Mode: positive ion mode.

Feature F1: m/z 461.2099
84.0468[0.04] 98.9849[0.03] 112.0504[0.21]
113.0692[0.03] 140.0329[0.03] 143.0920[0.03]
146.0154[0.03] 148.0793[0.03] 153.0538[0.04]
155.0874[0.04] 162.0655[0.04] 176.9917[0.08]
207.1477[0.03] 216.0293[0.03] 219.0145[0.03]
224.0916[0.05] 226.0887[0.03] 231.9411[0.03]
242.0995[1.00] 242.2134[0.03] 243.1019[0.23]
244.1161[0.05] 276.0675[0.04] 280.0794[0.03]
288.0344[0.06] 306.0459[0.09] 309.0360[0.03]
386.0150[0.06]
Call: [2M+Na]+ of C9H17NO5, probably pantothenic acid, CC(C)(CO)C(O)C(=O)NCCC(=O)O. Likely class: Organooxygen compounds. This ion alone may not settle the call. Retention time: 2.2 min.
Fragment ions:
224.0916 = C11H14NO4+
242.0995 = C9H17NNaO5+
244.1161 = C9H19NNaO5+
288.0344 = C8H11NNaO9+

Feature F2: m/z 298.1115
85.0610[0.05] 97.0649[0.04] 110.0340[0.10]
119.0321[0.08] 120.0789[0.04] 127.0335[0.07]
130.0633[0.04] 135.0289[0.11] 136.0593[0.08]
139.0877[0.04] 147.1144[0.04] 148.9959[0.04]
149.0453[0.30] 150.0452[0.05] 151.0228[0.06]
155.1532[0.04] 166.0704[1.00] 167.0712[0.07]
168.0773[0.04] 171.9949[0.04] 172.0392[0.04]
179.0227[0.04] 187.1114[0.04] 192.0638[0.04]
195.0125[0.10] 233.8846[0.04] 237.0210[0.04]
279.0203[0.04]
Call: Mass differences fit C5H8O4 to 166.0704. By mass alone: 110.0340 C4H4N3O+. Retention time: 2.3 min.

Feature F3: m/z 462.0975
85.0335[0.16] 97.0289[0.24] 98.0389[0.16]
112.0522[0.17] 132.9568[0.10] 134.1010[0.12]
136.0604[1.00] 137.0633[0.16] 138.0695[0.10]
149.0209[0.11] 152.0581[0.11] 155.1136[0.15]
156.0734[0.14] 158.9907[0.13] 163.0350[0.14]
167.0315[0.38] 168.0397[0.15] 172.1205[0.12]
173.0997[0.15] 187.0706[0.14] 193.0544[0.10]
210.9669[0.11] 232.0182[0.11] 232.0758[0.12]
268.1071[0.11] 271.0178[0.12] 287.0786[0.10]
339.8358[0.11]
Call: Best ion formula, uncertain: C17H16N7O9+. May be an in-source fragment. Retention time: 2.3 min.

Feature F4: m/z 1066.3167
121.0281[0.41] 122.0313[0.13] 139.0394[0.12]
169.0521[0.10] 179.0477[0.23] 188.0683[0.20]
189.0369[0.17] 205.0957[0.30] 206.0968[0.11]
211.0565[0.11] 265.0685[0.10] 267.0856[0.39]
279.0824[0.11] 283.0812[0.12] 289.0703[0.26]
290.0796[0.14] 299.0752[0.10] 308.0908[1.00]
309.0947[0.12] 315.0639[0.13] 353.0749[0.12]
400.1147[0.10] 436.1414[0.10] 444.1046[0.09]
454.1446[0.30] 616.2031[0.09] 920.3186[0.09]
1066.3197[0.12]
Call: By mass alone: 139.0394 C7H7O3+. Retention time: 2.6 min.

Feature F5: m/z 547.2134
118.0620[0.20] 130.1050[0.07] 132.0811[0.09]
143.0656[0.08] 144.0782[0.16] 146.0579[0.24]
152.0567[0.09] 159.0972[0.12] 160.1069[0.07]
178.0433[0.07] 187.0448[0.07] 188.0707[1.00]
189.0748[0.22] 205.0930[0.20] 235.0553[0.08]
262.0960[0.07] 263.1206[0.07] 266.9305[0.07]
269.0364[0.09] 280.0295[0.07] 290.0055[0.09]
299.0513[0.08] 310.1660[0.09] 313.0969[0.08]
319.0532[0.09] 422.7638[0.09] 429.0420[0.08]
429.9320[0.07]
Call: By mass alone: 160.1069 C6H14N3O2+, 132.0811 C9H10N+. Retention time: 2.8 min.

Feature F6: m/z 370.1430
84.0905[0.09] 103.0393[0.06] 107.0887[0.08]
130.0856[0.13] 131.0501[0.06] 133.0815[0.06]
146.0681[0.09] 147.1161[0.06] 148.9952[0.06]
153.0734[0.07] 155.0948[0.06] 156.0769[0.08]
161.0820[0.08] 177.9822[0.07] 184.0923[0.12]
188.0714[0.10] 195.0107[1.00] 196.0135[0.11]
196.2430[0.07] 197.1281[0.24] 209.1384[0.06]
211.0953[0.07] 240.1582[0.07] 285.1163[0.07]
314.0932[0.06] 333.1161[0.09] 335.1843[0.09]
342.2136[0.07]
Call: Tentative formulas, best first: C16H24N3O5S+, score 0.10. By mass alone: 147.1161 C11H15+, 103.0393 C4H7O3+. Retention time: 3.3 min.

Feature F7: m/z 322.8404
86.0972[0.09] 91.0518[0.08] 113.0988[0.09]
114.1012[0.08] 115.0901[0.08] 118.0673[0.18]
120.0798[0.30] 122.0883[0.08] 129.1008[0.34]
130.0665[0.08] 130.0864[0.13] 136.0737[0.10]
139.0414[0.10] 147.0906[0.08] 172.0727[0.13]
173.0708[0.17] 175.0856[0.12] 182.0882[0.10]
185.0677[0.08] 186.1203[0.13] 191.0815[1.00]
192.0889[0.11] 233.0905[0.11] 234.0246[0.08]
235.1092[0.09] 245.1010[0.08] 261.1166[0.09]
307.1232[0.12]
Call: By mass alone: 86.0972 C5H12N+. Retention time: 4.4 min.

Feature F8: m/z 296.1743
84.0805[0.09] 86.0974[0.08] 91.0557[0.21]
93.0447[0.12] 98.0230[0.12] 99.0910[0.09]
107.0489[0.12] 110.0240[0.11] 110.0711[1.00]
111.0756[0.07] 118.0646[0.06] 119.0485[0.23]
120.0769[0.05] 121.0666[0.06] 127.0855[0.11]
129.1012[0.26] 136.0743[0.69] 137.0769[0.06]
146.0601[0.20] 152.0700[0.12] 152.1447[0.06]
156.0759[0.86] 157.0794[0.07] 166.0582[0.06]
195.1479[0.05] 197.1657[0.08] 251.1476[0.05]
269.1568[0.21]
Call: By mass alone: 118.0646 C8H8N+, 99.0910 C5H11N2+, 93.0447 C5H5N2+, 86.0974 C5H12N+, 84.0805 C5H10N+. Retention time: 4.5 min.

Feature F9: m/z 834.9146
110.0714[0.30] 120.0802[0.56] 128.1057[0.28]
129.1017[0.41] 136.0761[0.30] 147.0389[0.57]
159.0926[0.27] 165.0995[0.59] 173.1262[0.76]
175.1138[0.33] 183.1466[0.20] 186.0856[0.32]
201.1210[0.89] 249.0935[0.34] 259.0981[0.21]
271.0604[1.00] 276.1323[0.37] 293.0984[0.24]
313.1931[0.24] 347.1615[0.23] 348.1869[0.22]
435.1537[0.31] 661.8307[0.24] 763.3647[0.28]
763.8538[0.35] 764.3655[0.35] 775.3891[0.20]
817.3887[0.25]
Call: By mass alone: 136.0761 C8H10NO+, 120.0802 C8H10N+. Retention time: 5.3 min.

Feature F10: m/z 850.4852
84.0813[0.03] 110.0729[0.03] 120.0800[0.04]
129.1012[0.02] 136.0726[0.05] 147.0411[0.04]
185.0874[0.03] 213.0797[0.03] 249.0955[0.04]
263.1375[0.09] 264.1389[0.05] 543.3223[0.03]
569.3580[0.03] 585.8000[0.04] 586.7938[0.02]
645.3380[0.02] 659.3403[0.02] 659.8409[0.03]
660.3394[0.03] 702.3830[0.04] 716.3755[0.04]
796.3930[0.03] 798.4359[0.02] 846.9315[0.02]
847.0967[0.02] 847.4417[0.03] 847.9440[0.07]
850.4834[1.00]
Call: By mass alone: 120.0800 C8H10N+, 84.0813 C5H10N+. Retention time: 5.5 min.

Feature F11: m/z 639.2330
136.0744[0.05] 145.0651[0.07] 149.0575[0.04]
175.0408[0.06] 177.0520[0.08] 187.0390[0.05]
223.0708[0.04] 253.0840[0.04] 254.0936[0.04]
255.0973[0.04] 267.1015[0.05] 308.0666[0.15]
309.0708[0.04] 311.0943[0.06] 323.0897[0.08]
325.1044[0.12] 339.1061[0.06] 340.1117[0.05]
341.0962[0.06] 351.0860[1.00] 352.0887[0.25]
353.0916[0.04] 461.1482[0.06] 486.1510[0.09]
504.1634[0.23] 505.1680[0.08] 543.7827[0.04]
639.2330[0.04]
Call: C36H35N2O9+; most likely C36H34N2O9 as [M+H]+. No structure assigned. Retention time: 5.9 min.
Fragment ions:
145.0651 = C10H9O+
187.0390 = C11H7O3+
267.1015 = C17H15O3+
308.0666 = C18H12O5+•
323.0897 = C19H15O5+
325.1044 = C14H17N2O7+
339.1061 = C16H19O8+
340.1117 = C26H14N+
351.0860 = C20H15O6+
461.1482 = C29H21N2O4+
504.1634 = C28H26NO8+
639.2330 = C36H35N2O9+ (precursor)
Possible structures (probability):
Tribulusamide B, COc1cc(C2Oc3c(OC)cc(C=CC(=O)NCCc4ccc(O)cc4)cc3C2C(=O)NCC(=O)c2ccc(O)cc2)ccc1O as [M+H]+: 0.14
COc1cc(C=C(C(=O)NCC(O)c2ccc(O)cc2)c2cc(C=CC(=O)NCC(O)c3ccc(O)cc3)cc(OC)c2O)ccc1O as [M+H-H2O]+ (in silico): 0.04
COc1cc(C=C(C(=O)NCCc2ccc(O)cc2)c2cc(C=CC(=O)NCC(=O)c3ccc(O)cc3)cc(OC)c2O)ccc1O as [M+H]+ (in silico): 0.03
not listed: 0.79

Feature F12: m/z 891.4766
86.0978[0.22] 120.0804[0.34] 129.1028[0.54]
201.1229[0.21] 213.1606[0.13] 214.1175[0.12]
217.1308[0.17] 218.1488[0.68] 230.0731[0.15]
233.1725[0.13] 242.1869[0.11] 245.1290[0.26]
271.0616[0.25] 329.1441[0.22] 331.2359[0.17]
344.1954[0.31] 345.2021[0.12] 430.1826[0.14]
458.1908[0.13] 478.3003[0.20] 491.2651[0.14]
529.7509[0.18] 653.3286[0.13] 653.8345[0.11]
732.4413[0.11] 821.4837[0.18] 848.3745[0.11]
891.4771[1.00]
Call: By mass alone: 129.1028 C6H13N2O+, 120.0804 C8H10N+. Retention time: 5.9 min.

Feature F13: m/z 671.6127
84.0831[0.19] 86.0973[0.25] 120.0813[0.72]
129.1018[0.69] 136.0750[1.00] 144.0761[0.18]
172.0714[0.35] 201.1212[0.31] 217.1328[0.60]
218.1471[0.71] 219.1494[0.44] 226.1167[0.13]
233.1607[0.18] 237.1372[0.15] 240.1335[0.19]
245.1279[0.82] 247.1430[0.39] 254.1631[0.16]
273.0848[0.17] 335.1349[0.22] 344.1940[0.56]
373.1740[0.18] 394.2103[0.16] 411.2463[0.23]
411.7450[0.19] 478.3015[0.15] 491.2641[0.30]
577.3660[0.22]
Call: By mass alone: 144.0761 C5H10N3O2+, 120.0813 C8H10N+, 86.0973 C5H12N+. Retention time: 6.0 min.

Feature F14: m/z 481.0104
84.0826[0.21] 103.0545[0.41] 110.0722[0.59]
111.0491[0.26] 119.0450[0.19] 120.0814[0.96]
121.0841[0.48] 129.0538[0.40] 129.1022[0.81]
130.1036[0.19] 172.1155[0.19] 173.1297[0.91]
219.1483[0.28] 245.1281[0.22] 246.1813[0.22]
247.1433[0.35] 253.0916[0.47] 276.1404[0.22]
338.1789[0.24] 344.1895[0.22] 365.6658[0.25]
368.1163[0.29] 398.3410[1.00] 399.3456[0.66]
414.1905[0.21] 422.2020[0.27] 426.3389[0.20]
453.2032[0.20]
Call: By mass alone: 120.0814 C8H10N+, 103.0545 C8H7+. Retention time: 6.0 min.

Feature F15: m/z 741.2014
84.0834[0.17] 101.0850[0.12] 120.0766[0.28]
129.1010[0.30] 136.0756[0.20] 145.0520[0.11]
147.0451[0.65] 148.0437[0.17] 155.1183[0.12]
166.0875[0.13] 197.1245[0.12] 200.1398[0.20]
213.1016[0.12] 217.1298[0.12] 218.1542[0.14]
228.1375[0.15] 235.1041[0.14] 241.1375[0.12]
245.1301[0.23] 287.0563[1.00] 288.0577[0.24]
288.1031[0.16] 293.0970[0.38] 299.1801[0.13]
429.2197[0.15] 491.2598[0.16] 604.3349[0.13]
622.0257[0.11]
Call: By mass alone: 155.1183 C8H15N2O+. Retention time: 6.0 min.

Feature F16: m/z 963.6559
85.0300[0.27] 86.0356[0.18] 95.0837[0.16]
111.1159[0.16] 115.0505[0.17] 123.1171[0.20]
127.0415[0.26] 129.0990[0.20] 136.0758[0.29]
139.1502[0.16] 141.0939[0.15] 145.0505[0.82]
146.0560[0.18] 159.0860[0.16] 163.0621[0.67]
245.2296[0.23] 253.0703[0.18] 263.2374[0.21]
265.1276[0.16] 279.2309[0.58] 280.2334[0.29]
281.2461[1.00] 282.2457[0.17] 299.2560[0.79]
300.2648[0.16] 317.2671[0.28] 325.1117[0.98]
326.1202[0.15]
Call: By mass alone: 123.1171 C9H15+, 111.1159 C8H15+. Retention time: 6.4 min.

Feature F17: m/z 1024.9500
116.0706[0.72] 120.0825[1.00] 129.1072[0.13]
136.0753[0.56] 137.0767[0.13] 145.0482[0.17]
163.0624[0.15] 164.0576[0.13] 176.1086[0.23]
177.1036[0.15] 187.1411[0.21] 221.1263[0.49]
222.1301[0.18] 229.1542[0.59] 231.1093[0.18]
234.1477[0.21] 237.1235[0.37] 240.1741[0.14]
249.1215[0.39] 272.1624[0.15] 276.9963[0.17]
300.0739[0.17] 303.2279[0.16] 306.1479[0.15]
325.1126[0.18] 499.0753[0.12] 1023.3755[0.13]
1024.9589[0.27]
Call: By mass alone: 116.0706 C5H10NO2+. Retention time: 6.6 min.

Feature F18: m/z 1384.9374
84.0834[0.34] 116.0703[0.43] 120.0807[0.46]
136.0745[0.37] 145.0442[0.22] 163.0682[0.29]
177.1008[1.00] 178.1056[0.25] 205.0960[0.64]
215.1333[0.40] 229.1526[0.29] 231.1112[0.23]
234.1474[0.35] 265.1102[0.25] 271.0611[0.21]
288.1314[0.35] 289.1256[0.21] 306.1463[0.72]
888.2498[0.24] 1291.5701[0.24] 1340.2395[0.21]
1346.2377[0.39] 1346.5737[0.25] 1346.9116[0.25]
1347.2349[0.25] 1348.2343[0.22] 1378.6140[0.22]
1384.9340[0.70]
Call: By mass alone: 120.0807 C8H10N+, 116.0703 C5H10NO2+. Retention time: 6.6 min.

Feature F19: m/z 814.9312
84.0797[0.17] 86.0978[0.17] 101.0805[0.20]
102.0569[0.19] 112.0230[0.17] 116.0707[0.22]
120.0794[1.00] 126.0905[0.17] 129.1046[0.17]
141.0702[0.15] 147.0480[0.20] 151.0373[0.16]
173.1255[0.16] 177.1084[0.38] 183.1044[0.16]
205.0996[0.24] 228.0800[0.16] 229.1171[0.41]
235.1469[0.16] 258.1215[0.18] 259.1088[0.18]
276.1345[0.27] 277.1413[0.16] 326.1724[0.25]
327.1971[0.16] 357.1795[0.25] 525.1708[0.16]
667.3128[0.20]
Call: By mass alone: 141.0702 C11H9+, 116.0707 C5H10NO2+, 84.0797 C5H10N+. Retention time: 6.8 min.

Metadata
Organism or sample type: Solanum tuberosum
Acquired on: maXis Impact
Preparation in this study: Potato samples processed by six cooking methods, extracted, 5 ul injected on C18 reversed-phase UHPLC, Bruker maXis Impact, positive-mode LC-MS/MS.
Sample metadata: material: potato tuber; method: C18 reversed-phase, positive polarity, maXis Impact; treatment: Microwaved; strain: Mountain Rose; flesh color: Red
Title: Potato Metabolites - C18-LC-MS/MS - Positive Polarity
